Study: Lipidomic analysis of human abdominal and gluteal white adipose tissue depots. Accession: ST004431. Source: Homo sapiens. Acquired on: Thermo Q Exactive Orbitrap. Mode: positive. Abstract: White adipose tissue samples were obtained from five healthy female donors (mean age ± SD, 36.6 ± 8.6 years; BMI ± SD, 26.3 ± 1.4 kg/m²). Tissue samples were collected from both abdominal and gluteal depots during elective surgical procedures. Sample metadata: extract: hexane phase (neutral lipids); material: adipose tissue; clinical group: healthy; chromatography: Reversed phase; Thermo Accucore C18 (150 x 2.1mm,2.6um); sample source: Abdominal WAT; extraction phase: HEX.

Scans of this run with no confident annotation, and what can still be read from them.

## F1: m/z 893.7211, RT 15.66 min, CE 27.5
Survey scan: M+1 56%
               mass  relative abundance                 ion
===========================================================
            81.0705                  63             C6H9+
            83.0861                  37            C6H11+
            95.0860                  71            C7H11+
           109.1016                  48            C8H13+
           121.1016                  30
           293.2090                  85       C16H30NaO3+
           319.2247                 123       C18H32NaO3+
           578.5236                  30
           597.4863                  38       C37H66NaO4+
           611.4642                 113
           613.4803                 142
           637.4803                 129
           639.4968                  45       C39H68NaO5+
           893.7201                1000 C55H98NaO7+ (precursor)
Interpretation: Composition C55H98NaO7+; not identified further. (p = 0.94)

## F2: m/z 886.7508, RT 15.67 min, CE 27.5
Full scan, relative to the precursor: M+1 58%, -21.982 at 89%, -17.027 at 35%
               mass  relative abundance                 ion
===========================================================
            67.0550                 502             C5H7+
            69.0706                 367             C5H9+
            71.0863                 429            C5H11+
            81.0705                 876             C6H9+
            83.0862                 374            C6H11+
            95.0861                1000            C7H11+
           109.1016                 754            C8H13+
           121.1015                 442
           135.1170                 623
           573.4877                 369
           575.5046                 741         C37H67O4+
           589.4832                 887         C37H65O5+
           601.5198                 393         C39H69O4+
           613.4828                 485
Interpretation: Best ion formula, uncertain: C55H100NO7+.

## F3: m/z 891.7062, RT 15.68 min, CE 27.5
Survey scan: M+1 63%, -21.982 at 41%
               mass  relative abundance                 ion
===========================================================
            67.0549                  57             C5H7+
            81.0705                 117             C6H9+
            95.0861                 117            C7H11+
           109.1016                  75            C8H13+
           121.1015                  68
           135.1170                  55
           291.1932                  74
           293.2090                  85       C16H30NaO3+
           317.2089                 173
           319.2247                  83       C18H32NaO3+
           609.4490                  79
           611.4650                 182
           635.4650                 139
           891.7051                1000 C55H96NaO7+ (precursor)
Interpretation: Best ion formula, uncertain: C55H96NaO7+. Class: Glycerolipids. A better scan would help confirm this. (p = 0.90)
